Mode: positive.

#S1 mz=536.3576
- 334.9949	15
- 351.0245	7
- 368.2904	8
- 386.3046	15
- 404.3139	13
- 474.3184	41 = C28H44NO5+ (loss of C2H6O2)
- 482.3234	10
- 492.3231	8
- 500.3339	42 = C30H46NO5+ (loss of 2 H2O)
- 501.3384	29
- 518.3453	372 = C30H48NO6+ (loss of H2O)
- 519.3485	163
- 536.3557	1000 = C30H50NO7+ (precursor)
Which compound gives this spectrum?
Tentative composition C30H50NO7+. (p = 0.83). RT = 340 s

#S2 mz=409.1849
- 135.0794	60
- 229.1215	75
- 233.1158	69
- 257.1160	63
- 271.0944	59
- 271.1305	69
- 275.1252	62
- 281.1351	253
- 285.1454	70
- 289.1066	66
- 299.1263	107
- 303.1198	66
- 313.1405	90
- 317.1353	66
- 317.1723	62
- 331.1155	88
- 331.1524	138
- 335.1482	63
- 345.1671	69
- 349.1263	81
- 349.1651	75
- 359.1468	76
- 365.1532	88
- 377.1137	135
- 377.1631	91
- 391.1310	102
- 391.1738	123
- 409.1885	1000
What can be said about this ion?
Mass differences fit H2O to 391.1738, CH2O2 + H2O to 345.1671, C6H12O6 to 229.1215. Fragments with one fitting formula: 135.0794 C9H11O+. No formula scored well. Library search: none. RT = 349 s

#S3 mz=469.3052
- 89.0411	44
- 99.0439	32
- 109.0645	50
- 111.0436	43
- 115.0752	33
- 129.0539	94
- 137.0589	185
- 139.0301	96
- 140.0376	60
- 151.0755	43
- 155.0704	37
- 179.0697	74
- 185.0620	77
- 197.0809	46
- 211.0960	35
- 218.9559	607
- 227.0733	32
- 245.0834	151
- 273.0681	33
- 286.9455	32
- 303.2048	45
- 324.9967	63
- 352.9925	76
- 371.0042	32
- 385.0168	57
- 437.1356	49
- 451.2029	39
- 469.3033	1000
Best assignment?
Fragments with one fitting formula: 129.0539 C6H9O3+, 115.0752 C6H11O2+, 111.0436 C6H7O2+, 109.0645 C7H9O+, 99.0439 C5H7O2+. No formula scored well. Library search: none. RT = 354 s

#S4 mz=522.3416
- 110.0958	211 = C7H12N+
- 111.0992	18
- 250.1789	9
- 350.2660	8
- 416.3146	52 = C26H42NO3+ (loss of C3H6O4)
- 417.3178	22
- 434.3248	242 = C26H44NO4+ (loss of C3H4O3)
- 435.3281	102
- 436.3318	10
- 486.3199	39 = C29H44NO5+ (loss of 2 H2O)
- 487.3231	17
- 504.3301	275 = C29H46NO6+ (loss of H2O)
- 505.3333	126
- 506.3372	15
- 522.3404	1000 = C29H48NO7+ (precursor)
Annotation?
Tentative composition C29H48NO7+. (p = 0.70). RT = 359 s

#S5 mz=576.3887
- 95.0489	22
- 102.0547	21
- 114.0545	69 = C5H8NO2+
- 131.0692	22
- 132.0656	63 = C5H10NO3+
- 149.0960	25
- 152.0258	21
- 166.1216	95 = C10H16NO+
- 181.0866	21
- 187.2149	23
- 206.1537	39
- 234.1679	22
- 297.0593	23
- 298.0600	33
- 301.0526	47
- 302.0553	48
- 386.1372	30
- 388.8904	33
- 427.0834	26
- 428.0857	87
- 432.0797	30
- 490.3150	80 = C28H44NO6+ (loss of C5H10O)
- 512.2176	24
- 525.6261	21
- 540.3698	85
- 558.2048	117
- 558.3765	1000 = C33H52NO6+ (loss of H2O)
- 576.3884	159 = C33H54NO7+ (precursor)
Identity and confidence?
Tentative composition C33H54NO7+. (p = 0.76). RT = 361 s

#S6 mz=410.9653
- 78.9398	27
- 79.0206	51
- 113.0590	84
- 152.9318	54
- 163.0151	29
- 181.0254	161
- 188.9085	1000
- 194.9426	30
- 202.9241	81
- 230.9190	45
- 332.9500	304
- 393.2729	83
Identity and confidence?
Reads as inorganic or metal-containing ion. (p = 0.80). RT = 339 s

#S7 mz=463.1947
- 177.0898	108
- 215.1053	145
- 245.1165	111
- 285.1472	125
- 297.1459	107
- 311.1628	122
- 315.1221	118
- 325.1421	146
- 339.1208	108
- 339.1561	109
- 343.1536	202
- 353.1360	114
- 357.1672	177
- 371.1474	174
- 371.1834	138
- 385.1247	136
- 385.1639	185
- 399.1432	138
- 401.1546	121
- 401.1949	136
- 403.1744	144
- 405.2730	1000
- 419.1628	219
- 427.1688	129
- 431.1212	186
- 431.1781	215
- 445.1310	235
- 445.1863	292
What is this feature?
No formula scored well. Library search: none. RT = 335 s

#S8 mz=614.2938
- 103.0388	62 = C4H7O3+
- 109.1007	101 = C8H13+
- 114.0912	54 = C6H12NO+
- 125.0959	69 = C8H13O+
- 129.0547	37
- 155.1062	88 = C9H15O2+
- 171.1013	54 = C9H15O3+
- 173.1163	111 = C9H17O3+
- 180.1380	82 = C11H18NO+
- 189.1113	248 = C9H17O4+
- 211.1331	38
- 227.1270	210 = C12H19O4+
- 229.1427	242 = C12H21O4+
- 245.1375	417 = C12H21O5+
- 278.1147	94 = C11H21NO5P+
- 285.1681	139 = C15H25O5+
- 301.1634	114 = C15H25O6+
- 334.1405	82 = C14H25NO6P+
- 352.1508	239 = C14H27NO7P+
- 381.2259	48 = C21H33O6+
- 399.2355	138 = C21H35O7+
- 424.2659	46
- 455.2645	79
- 469.3391	49
- 473.2724	1000 = C24H41O9+ (loss of C2H8NO4P)
- 504.2306	55
- 522.2469	158
- 578.3605	36
Which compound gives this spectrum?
Likely formula C26H48NO13P ([M+H]+, ion C26H49NO13P+). (p = 0.76). RT = 338 s

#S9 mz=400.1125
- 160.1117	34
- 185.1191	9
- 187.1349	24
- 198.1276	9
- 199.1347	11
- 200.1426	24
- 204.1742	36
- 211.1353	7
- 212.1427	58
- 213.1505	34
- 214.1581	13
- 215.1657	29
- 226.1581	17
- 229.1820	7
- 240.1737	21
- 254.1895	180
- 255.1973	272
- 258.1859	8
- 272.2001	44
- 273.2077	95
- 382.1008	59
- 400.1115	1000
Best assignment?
Mass differences fit H2O to 382.1008. Fragments with one fitting formula: 160.1117 C11H14N+. No formula scored well. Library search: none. RT = 336 s

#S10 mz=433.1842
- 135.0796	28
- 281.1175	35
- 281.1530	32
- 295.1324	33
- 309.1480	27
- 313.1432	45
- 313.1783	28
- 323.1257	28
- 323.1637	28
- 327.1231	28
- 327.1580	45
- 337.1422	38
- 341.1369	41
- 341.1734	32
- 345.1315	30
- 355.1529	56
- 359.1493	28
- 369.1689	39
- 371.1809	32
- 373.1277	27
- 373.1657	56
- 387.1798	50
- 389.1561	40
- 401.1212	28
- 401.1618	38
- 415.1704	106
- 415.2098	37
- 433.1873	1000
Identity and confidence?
Fragments with one fitting formula: 135.0796 C9H11O+. No formula scored well. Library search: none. RT = 356 s

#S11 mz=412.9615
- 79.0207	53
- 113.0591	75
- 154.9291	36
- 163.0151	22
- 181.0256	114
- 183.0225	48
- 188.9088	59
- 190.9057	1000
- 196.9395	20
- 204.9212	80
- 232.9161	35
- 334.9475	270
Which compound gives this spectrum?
Reads as inorganic or metal-containing ion. (p = 0.80). RT = 341 s

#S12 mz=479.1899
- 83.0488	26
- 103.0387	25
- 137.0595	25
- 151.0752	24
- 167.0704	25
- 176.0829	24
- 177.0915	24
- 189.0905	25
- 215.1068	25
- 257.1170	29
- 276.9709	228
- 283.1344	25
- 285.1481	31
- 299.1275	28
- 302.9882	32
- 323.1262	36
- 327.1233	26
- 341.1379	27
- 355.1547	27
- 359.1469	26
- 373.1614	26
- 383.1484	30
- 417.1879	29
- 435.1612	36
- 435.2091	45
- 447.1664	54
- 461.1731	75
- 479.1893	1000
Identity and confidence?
Tentative composition C24H31O10+. This scan alone may not settle the call. RT = 347 s

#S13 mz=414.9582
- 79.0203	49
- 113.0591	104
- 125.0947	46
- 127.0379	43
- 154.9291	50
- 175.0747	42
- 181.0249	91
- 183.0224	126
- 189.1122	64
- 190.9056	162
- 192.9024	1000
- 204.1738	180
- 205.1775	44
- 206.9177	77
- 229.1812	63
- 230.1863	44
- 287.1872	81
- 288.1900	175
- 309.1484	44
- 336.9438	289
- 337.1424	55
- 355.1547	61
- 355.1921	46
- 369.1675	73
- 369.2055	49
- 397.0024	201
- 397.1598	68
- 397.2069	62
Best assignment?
Reads as inorganic or metal-containing ion. This scan alone may not settle the call. (p = 0.73). RT = 342 s

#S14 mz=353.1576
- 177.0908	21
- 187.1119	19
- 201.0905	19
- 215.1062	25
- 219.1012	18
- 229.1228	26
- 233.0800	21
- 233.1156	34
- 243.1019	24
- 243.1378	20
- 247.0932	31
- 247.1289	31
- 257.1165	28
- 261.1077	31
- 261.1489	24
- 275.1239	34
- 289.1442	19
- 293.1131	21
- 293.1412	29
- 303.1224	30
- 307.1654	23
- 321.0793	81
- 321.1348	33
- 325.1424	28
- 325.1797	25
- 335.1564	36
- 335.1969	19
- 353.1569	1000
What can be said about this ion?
No formula scored well. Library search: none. RT = 359 s

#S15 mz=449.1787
- 177.0904	23 = C11H13O2+
- 205.0855	21 = C12H13O3+
- 227.1079	26
- 231.1011	21 = C14H15O3+
- 241.1223	27
- 311.1264	27 = C19H19O4+ (loss of C4H10O5)
- 325.1424	35 = C20H21O4+ (loss of C3H8O5)
- 329.1385	24
- 339.1213	36 = C20H19O5+ (loss of C3H10O4)
- 339.1582	24 = C21H23O4+ (loss of C2H6O5)
- 343.1538	27
- 353.1377	24 = C21H21O5+ (loss of C2H8O4)
- 357.1328	27
- 357.1685	23 = C21H25O5+ (loss of C2H4O4)
- 371.1459	35
- 373.1634	21 = C21H25O6+ (loss of C2H4O3)
- 375.1440	27
- 387.1779	38 = C22H27O6+ (loss of CH2O3)
- 389.1596	39
- 399.1426	27 = C22H23O7+ (loss of CH6O2)
- 403.1740	24 = C22H27O7+ (loss of CH2O2)
- 405.1470	24
- 405.1877	39 = C22H29O7+ (loss of CO2)
- 417.1134	22
- 417.1537	46 = C22H25O8+ (loss of CH4O)
- 431.1619	61
- 431.2160	36
- 449.1780	1000 = C23H29O9+ (precursor)
Annotation?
Tentative composition C23H29O9+. This scan alone may not settle the call. (p = 0.77). RT = 349 s

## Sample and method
Source given for the study: environmental samples
Mass spectrometer: LTQ Orbitrap Elite
Material: seawater or river water
Method: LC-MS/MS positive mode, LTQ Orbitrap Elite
Latitude and longitude as deposited: 32.87 N, 117.26 W
Extract: PPL solid-phase extraction
Setting: pier ocean water
Data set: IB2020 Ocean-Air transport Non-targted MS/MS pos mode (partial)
